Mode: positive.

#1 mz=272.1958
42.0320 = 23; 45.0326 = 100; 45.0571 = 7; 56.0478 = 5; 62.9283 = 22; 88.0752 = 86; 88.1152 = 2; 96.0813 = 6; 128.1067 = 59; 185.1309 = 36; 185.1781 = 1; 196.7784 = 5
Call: Fragments with one fitting formula: 128.1067 C7H14NO+, 88.0752 C4H10NO+. Formula candidates: C13H26N3O3+, score 0.28. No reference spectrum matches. RT = 17.6 min

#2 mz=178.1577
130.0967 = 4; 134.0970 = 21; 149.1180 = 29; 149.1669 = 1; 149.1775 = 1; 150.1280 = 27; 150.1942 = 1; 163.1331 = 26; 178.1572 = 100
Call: Composition C12H20N+; not identified further. This scan alone may not settle the call. RT = 17.6 min

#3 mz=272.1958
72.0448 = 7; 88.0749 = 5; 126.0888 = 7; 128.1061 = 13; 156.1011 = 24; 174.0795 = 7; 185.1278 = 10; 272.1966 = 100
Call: Formula candidates: C13H26N3O3+, score 0.58. Top candidate: [M+H]+ of C13H25N3O3. If C13H26N3O3+: assigned ions: 185.1278 C9H17N2O2+, 156.1011 C8H14NO2+, 128.1061 C7H14NO+, 88.0749 C4H10NO+, 72.0448 C3H6NO+. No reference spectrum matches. RT = 17.3 min

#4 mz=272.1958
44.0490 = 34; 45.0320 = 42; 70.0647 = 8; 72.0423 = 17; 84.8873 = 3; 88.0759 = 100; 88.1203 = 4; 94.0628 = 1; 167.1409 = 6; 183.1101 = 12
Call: Fragments with one fitting formula: 88.0759 C4H10NO+, 70.0647 C4H8N+, 44.0490 C2H6N+. Formula candidates: C13H26N3O3+, score 0.50. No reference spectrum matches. RT = 17.4 min

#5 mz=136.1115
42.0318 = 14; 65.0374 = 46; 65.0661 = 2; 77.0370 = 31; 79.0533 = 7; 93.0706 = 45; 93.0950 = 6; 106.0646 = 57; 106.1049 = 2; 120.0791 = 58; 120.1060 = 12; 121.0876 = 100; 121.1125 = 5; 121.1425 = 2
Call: Composition C9H14N+; not identified further. This scan alone may not settle the call. RT = 17.4 min.
Annotated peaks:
m/z 65.0374 C5H5+ (loss of C4H9N)
m/z 79.0533 C6H7+ (loss of C3H7N)
m/z 106.0646 C7H8N+ (loss of C2H6)
m/z 121.0876 C8H11N+•

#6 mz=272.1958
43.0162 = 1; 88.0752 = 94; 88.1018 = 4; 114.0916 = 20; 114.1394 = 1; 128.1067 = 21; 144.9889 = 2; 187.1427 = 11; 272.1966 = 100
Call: Formula candidates: C13H26N3O3+, score 0.52. Top candidate: [M+H]+ of C13H25N3O3. If C13H26N3O3+: fragments: 187.1427 C9H19N2O2+, 128.1067 C7H14NO+, 114.0916 C6H12NO+, 88.0752 C4H10NO+. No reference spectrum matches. RT = 17.5 min

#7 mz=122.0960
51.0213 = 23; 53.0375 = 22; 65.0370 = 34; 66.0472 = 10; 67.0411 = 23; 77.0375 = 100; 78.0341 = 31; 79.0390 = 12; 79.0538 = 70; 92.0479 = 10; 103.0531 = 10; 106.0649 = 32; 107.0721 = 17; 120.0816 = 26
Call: Ion C8H12N+, likely [M+H]+ of C8H11N; structure open. This scan alone may not settle the call. RT = 17.5 min.
Annotated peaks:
m/z 53.0375 C4H5+ (loss of C4H7N)
m/z 77.0375 C6H5+ (loss of C2H7N)
m/z 78.0341 C5H4N+ (loss of C3H8)
m/z 79.0538 C6H7+ (loss of C2H5N)
m/z 106.0649 C7H8N+ (loss of CH4)
m/z 107.0721 C7H9N+•
Ranked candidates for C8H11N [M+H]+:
2,4,6-Trimethylpyridine, Cc1cc(C)nc(C)c1, p=16%
2,3,5-Trimethylpyridine, Cc1cnc(C)c(C)c1, p=7%
2,4,5-trimethylpyridine, Cc1cc(C)c(C)cn1, p=5%
2,3,6-trimethylpyridine, Cc1ccc(C)c(C)n1, p=4%
not listed, p=68%

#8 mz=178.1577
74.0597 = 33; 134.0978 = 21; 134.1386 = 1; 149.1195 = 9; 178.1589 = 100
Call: Tentative composition C12H20N+. This scan alone may not settle the call. RT = 17.6 min

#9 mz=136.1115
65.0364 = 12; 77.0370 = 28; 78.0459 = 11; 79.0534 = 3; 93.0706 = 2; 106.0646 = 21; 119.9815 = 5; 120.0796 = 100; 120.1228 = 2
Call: Composition C9H14N+; not identified further. This scan alone may not settle the call. RT = 17.5 min.
Annotated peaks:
m/z 78.0459 C6H6+•
m/z 106.0646 C7H8N+ (loss of C2H6)
m/z 120.0796 C8H10N+ (loss of CH4)

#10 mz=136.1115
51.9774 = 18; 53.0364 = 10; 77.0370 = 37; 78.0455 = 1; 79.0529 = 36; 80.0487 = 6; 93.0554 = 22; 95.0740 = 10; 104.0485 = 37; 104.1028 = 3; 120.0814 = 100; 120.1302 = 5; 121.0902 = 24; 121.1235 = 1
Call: Composition C9H14N+; not identified further. This scan alone may not settle the call. RT = 17.4 min

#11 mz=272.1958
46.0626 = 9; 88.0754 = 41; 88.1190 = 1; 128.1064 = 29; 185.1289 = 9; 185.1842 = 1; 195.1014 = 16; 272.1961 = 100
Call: Fragments with one fitting formula: 128.1064 C7H14NO+, 88.0754 C4H10NO+. Formula candidates: C13H26N3O3+, score 0.12. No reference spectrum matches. RT = 17.3 min

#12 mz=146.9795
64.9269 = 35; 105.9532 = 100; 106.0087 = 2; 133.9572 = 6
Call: Likely inorganic or metal-containing ion. RT = 17.6 min

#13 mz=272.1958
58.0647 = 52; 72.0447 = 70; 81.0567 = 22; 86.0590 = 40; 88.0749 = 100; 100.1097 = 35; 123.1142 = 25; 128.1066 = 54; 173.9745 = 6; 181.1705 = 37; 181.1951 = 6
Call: Fragments with one fitting formula: 128.1066 C7H14NO+, 88.0749 C4H10NO+, 72.0447 C3H6NO+, 58.0647 C3H8N+. Formula candidates: C13H26N3O3+, score 0.34. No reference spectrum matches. RT = 17.3 min

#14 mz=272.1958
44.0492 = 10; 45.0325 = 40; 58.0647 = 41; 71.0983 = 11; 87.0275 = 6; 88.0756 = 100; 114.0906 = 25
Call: Formula candidates: C13H26N3O3+, score 0.61. Top candidate: [M+H]+ of C13H25N3O3. If C13H26N3O3+: fragment formulas: 114.0906 C6H12NO+, 88.0756 C4H10NO+, 58.0647 C3H8N+, 45.0325 C2H5O+, 44.0492 C2H6N+. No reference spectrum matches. RT = 17.5 min

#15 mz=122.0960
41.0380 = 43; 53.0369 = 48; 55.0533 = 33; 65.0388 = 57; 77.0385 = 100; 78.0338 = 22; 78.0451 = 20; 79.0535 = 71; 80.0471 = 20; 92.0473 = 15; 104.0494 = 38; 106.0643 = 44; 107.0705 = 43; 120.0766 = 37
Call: Ion C8H12N+, likely [M+H]+ of C8H11N; structure open. Likely class: Pyridines and derivatives. This scan alone may not settle the call. RT = 17.4 min.
Annotated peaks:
m/z 41.0380 C3H5+ (loss of C5H7N)
m/z 55.0533 C4H7+ (loss of C4H5N)
m/z 65.0388 C5H5+ (loss of C3H7N)
m/z 77.0385 C6H5+ (loss of C2H7N)
m/z 78.0338 C5H4N+ (loss of C3H8)
m/z 79.0535 C6H7+ (loss of C2H5N)
m/z 106.0643 C7H8N+ (loss of CH4)
Ranked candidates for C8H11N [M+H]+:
2,4,6-Trimethylpyridine, Cc1cc(C)nc(C)c1, p=28%
2,3,5-Trimethylpyridine, Cc1cnc(C)c(C)c1, p=8%
2,3,6-trimethylpyridine, Cc1ccc(C)c(C)n1, p=8%
2,4,5-trimethylpyridine, Cc1cc(C)c(C)cn1, p=3%
not listed, p=53%

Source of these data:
Species: Aspergillus section Flavi
MS platform: Agilent Quadrupole Time-of-Flight LC/MS
Medium: Czapek yeast agar (CYA)
Material: agar culture plugs
Time: 7 days
Extract: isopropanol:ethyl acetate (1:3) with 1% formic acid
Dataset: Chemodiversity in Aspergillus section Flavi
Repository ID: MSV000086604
